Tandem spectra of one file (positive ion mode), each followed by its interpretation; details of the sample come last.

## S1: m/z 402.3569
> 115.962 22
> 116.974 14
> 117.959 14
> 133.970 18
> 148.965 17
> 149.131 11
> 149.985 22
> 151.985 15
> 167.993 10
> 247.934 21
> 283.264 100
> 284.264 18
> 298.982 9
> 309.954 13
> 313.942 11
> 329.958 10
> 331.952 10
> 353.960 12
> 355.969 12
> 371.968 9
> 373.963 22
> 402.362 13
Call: Tentative composition C23H48NO4+. A better scan would help confirm this. Some main peaks are unassigned, so the spectrum may be mixed. Retention time: 483 s.

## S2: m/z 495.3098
> 93.070 4
> 98.984 44 <H4O4P+>
> 104.110 6
> 109.099 7
> 109.121 4
> 121.098 4
> 124.124 4
> 124.992 4
> 133.098 4
> 138.118 4
> 143.006 4
> 155.011 100 <C3H8O5P+>
> 156.016 14
> 165.093 4
> 173.023 13
> 181.114 4
> 182.121 3
> 229.048 9 <C6H14O7P+>
> 307.161 4
> 364.959 5
> 455.329 5
> 493.328 4
Call: Likely formula C24H47O8P ([M+H]+, ion C24H48O8P+). A better scan would help confirm this. Estimated probability 0.93. Retention time: 476 s.

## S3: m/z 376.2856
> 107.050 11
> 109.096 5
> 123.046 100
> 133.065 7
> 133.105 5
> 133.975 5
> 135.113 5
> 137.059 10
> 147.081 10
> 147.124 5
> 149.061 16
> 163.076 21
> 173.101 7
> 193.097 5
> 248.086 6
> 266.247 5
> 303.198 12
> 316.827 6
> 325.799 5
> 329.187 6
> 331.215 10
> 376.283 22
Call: Tentative composition C23H38NO3+. A better scan would help confirm this. Retention time: 439 s.

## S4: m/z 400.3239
> 93.070 32 <C7H9+>
> 95.085 50 <C7H11+>
> 107.086 58 <C8H11+>
> 109.103 59
> 115.962 49
> 121.100 37
> 123.118 32 <C9H15+>
> 133.101 36 <C10H13+>
> 133.969 27
> 135.117 95 <C10H15+>
> 149.133 100 <C11H17+>
> 161.132 45 <C12H17+>
> 163.147 67 <C12H19+>
> 175.148 26 <C13H19+>
> 177.128 24 <C12H17O+>
> 189.163 29 <C14H21+>
> 195.137 27
> 209.155 24
> 235.168 27
> 247.931 30
> 323.268 35
> 359.295 39 <C24H39O2+>
Call: The ion is C26H42NO2+. A better scan would help confirm this. Estimated probability 0.92. Retention time: 466 s.

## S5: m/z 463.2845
> 93.068 4
> 95.086 13 <C7H11+>
> 98.985 19 <H4O4P+>
> 107.087 6
> 109.101 10 <C8H13+>
> 123.117 7 <C9H15+>
> 127.015 16 <C2H8O4P+>
> 133.101 5 <C10H13+>
> 147.117 4 <C11H15+>
> 149.133 5 <C11H17+>
> 155.010 17 <C3H8O5P+>
> 161.127 3
> 175.149 4
> 183.042 14 <C5H12O5P+>
> 201.053 7 <C5H14O6P+>
> 245.228 6 <C18H29+>
> 263.241 5
> 337.274 100 <C21H37O3+>
> 338.277 20
Call: [M+H]+ of C23H43O7P; a weak lead is CCCCCC=CCC=CCCCCCCCC(=O)OCC(O)COP(=O)(O)OCC or something close to it. Estimated probability 0.52. Retention time: 470 s.
Structure candidates for C23H43O7P [M+H]+, most likely first: CCCCCC=CCC=CCCCCCCCC(=O)OCC(O)COP(=O)(O)OCC 0.23; CCCCCC=CCC=CCCCCCCCC(=O)OC(CO)COP(=O)(O)OCC (in silico) 0.05; none of these 0.72

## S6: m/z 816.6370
> 95.087 3
> 110.074 3
> 114.087 3
> 127.115 4
> 133.101 4 <C10H13+>
> 137.097 3
> 145.100 5 <C11H13+>
> 147.117 4 <C11H15+>
> 147.146 3
> 161.133 9 <C12H17+>
> 180.092 3
> 185.129 3
> 229.144 3 <C12H21O4+>
> 239.234 14
> 255.211 22 <C19H27+>
> 256.221 4
> 366.205 3 <C23H28NO3+>
> 401.284 4 <C29H37O+>
> 552.533 3 <C35H70NO3+>
> 798.631 9
> 799.634 3
> 816.634 100 <C49H86NO8+ (precursor)>
Call: Tentative composition C49H86NO8+. Estimated probability 0.53. Retention time: 475 s.
Structure candidates for C49H82O8 [M+NH4]+, most likely first: CCCCCCCCCCCCCCCC(=O)OCC1(O)CC2C3=CCC4C5(C)CCC(OC(C)=O)C(C)(C)C5CCC4(C)C3(C)CCC2(C)C(OC(C)=O)C1O 0.05; CCCCCCCCCCCCCCCOC(=O)CC1(O)CC2C3=CCC4C5(C)CCC(OC(C)=O)C(C)(C)C5CCC4(C)C3(C)CCC2(C)C(OC(C)=O)C1O 0.04; none of these 0.91

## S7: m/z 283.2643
> 81.070 11 <C6H9+>
> 83.088 11
> 91.055 18 <C7H7+>
> 93.071 54 <C7H9+>
> 95.086 52 <C7H11+>
> 97.066 30 <C6H9O+>
> 97.101 16 <C7H13+>
> 107.086 100 <C8H11+>
> 108.091 14
> 109.102 39 <C8H13+>
> 111.081 25 <C7H11O+>
> 111.118 10 <C8H15+>
> 121.102 66 <C9H13+>
> 125.094 17
> 135.118 68 <C10H15+>
> 139.112 16 <C9H15O+>
> 149.132 39 <C11H17+>
> 153.125 9
> 163.148 20
> 177.165 18
> 191.180 16
> 247.241 11 <C18H31+>
Call: Likely formula C18H34O2 ([M+H]+, ion C18H35O2+). Likely class: Fatty Acyls. Estimated probability 0.87. Retention time: 514 s.

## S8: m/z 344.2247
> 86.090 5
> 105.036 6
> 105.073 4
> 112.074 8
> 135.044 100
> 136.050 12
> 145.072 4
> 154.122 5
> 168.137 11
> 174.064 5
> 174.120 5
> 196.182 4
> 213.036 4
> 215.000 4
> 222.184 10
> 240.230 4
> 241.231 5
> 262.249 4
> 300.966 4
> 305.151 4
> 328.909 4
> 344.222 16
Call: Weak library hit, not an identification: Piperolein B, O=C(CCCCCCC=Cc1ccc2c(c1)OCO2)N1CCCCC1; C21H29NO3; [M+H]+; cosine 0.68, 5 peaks. Retention time: 473 s.

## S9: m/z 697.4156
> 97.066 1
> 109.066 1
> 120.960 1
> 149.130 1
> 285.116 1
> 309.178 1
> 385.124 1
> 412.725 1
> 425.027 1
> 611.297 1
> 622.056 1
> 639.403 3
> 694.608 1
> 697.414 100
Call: Tentative composition C35H62NaO12+. This ion alone may not settle the call. Retention time: 508 s.

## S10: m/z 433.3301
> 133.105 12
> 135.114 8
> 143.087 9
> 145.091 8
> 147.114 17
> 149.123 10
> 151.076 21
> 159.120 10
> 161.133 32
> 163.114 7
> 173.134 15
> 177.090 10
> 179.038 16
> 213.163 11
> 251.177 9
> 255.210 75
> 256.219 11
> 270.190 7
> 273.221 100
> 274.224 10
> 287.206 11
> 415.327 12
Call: By mass alone: 161.133 C12H17+, 151.076 C9H11O2+. Retention time: 491 s.

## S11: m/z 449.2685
> 81.069 8 <C6H9+>
> 91.054 4 <C7H7+>
> 95.085 12 <C7H11+>
> 107.087 6
> 109.101 16 <C8H13+>
> 113.001 36
> 119.086 8 <C9H11+>
> 123.118 7
> 133.102 8
> 135.117 5 <C10H15+>
> 147.115 9
> 149.099 8
> 151.112 5 <C10H15O+>
> 161.132 5 <C12H17+>
> 169.027 23
> 175.147 5 <C13H19+>
> 187.042 5
> 245.227 9 <C18H29+>
> 263.224 6
> 337.273 100 <C21H37O3+>
> 338.279 26
> 339.284 5
Call: [M+H]+ of C22H41O7P; a weak lead is CCCCCC=CCC=CCCCCCCCC(=O)OCC(O)COP(=O)(O)OC or something close to it. A better scan would help confirm this. Estimated probability 0.65. Retention time: 441 s.
Structure candidates for C22H41O7P [M+H]+, most likely first: CCCCCC=CCC=CCCCCCCCC(=O)OCC(O)COP(=O)(O)OC 0.65; none of these 0.35

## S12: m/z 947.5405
> 138.059 5
> 148.999 42 <C2H7NaO4P+>
> 161.140 5
> 177.002 5
> 275.210 5
> 337.273 15
> 359.267 6
> 435.273 5
> 485.196 5
> 485.264 100 <C23H43NaO7P+>
> 486.262 26
> 622.018 7
> 708.740 5
> 865.430 6
Call: Tentative composition C46H86NaO14P2+. Estimated probability 0.85. Retention time: 474 s.

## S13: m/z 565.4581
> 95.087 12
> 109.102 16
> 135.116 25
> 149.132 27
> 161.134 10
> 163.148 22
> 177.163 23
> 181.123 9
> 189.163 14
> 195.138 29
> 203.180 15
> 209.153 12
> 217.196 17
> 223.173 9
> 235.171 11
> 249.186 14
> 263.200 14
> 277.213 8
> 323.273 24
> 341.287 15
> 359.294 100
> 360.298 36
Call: By mass alone: 163.148 C12H19+, 149.132 C11H17+, 109.102 C8H13+. Formula candidates: C33H61N2O5+, score 0.13. Retention time: 487 s.

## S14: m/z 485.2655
> 93.069 18 <C7H9+>
> 95.087 11
> 105.071 18 <C8H9+>
> 109.087 8
> 121.104 8
> 133.103 16
> 147.110 9
> 148.121 6
> 148.999 84 <C2H7NaO4P+>
> 175.148 8 <C13H19+>
> 200.982 7
> 203.175 6
> 205.017 6
> 223.034 16 <C5H13NaO6P+>
> 237.110 6 <C11H18NaO4+>
> 241.028 7
> 263.227 12
> 337.274 100 <C21H37O3+>
> 338.279 19
> 377.274 7
> 414.798 6
> 485.261 33 <C23H43NaO7P+ (precursor)>
Call: Likely CCCCCC=CCC=CCCCCCCCC(=O)OCC(O)COP(=O)(O)OCC or a close isomer (C23H43O7P, [M+Na]+). Estimated probability 0.70. Retention time: 471 s.
Structure candidates for C23H43O7P [M+Na]+, most likely first: CCCCCC=CCC=CCCCCCCCC(=O)OCC(O)COP(=O)(O)OCC 0.70; none of these 0.30

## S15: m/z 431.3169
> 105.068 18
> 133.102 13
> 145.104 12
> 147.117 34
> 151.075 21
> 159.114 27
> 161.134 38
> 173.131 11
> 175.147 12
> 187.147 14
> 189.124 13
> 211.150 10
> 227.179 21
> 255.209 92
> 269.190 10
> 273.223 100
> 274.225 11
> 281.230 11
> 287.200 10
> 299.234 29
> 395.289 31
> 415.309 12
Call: The ion is C27H43O4+. Retention time: 490 s.

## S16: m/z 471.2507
> 95.086 7 <C7H11+>
> 98.983 28
> 115.953 6
> 119.085 17 <C9H11+>
> 133.103 14
> 134.981 27 <CH5NaO4P+>
> 147.121 16
> 155.010 100
> 159.122 8
> 161.133 13 <C12H17+>
> 162.141 9
> 173.131 7
> 189.009 9
> 201.162 7
> 202.171 7
> 205.161 13
> 213.162 6
> 220.178 7
> 263.234 14 <C16H32NaO+>
> 327.287 10
> 337.272 61 <C19H38NaO3+>
> 338.277 11
Call: Likely formula C22H41O7P ([M+Na]+, ion C22H41NaO7P+). A better scan would help confirm this. Estimated probability 0.80. Retention time: 445 s.
Structure candidates for C22H41O7P [M+Na]+, most likely first: CCCCCC=CCC=CCCCCCCCC(=O)OCC(O)COP(=O)(O)OC 0.40; CCCCCC=CCC=CCCCCCCCC(=O)OC(CO)COP(=O)(O)OC (in silico) 0.04; none of these 0.56

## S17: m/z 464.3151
> 84.086 5
> 95.087 8
> 109.105 6
> 123.082 5
> 135.116 8
> 136.115 6
> 149.097 5 <C10H13O+>
> 155.011 8 <C3H8O5P+>
> 165.093 5
> 167.072 7
> 189.125 5
> 191.009 5
> 225.221 5 <C15H29O+>
> 284.168 6
> 292.301 100 <C20H38N+>
> 293.303 22
> 301.097 8
> 310.309 30
> 311.315 9
> 390.273 5
> 413.797 6
> 464.309 8 <C23H47NO6P+ (precursor)>
Call: Probably LPE O-18:2, C23H46NO6P, as [M+H]+. A better scan would help confirm this. Estimated probability 0.71. Retention time: 465 s.

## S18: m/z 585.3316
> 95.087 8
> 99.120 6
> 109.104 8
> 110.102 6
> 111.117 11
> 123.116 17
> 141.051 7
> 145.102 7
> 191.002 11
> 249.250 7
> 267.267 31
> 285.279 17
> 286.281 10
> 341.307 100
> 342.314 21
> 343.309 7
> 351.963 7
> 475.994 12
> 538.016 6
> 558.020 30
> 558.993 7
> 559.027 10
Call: Tentative composition C27H53O11S+. Retention time: 494 s.

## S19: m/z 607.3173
> 184.076 6
> 199.118 6
> 201.056 5 <C7H14NaO3S+>
> 227.004 5 <C5H7O10+>
> 230.969 7
> 230.992 16
> 248.998 11
> 291.023 5
> 341.054 8 <C11H17O10S+>
> 371.168 5 <C16H28NaO8+>
> 381.300 100
> 382.303 14
> 383.312 8 <C21H44NaO4+>
> 469.227 5 <C24H37O7S+>
> 469.378 5
> 474.757 5
> 489.317 9
> 509.341 5
> 549.256 5
> 607.312 18 <C27H52NaO11S+ (precursor)>
Call: Probably SQMG 18:0, C27H52O11S, as [M+Na]+. Estimated probability 0.86. Retention time: 494 s.

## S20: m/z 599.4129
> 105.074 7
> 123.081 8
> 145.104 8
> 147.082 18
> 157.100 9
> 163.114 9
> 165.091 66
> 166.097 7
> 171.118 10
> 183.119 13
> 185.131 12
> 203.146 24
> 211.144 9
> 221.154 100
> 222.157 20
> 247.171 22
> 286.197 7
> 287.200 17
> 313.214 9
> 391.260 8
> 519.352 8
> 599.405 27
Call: By mass alone: 123.081 C8H11O+. Retention time: 489 s.

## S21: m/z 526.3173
> 95.087 9
> 121.099 8
> 155.012 29
> 173.023 8
> 184.077 13 <C12H10NO+>
> 186.133 5
> 217.046 6
> 229.049 6 <C13H9O4+>
> 267.268 6 <C18H35O+>
> 268.269 5
> 285.280 6 <C18H37O2+>
> 301.148 6
> 320.963 5
> 341.305 100 <C21H41O3+>
> 342.257 5
> 342.309 31
> 354.298 18
> 355.305 8
> 385.203 5
> 392.142 5
> 396.186 6
> 421.266 6
Call: A weak lead: LPS 18:0, C24H48NO9P, [M+H]+. A better scan would help confirm this. Estimated probability 0.52. Retention time: 484 s.

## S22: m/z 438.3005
> 266.284 100 <C18H36N+>
> 267.287 18
> 284.293 19
> 285.297 3
> 364.263 5 <C18H39NO4P+>
> 420.289 5 <C21H43NO5P+>
> 438.299 4 <C21H45NO6P+ (precursor)>
Call: A weak lead: LPE O-16:1, C21H44NO6P, [M+H]+. A better scan would help confirm this. Estimated probability 0.54. Retention time: 442 s.

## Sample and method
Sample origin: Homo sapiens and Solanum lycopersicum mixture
Instrument: maXis
Preparation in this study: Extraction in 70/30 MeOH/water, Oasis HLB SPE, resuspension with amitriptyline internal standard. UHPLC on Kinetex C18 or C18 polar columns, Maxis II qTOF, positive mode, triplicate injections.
Extract: 70/30 methanol/water, SPE Oasis HLB
Serum percent: 0
Material: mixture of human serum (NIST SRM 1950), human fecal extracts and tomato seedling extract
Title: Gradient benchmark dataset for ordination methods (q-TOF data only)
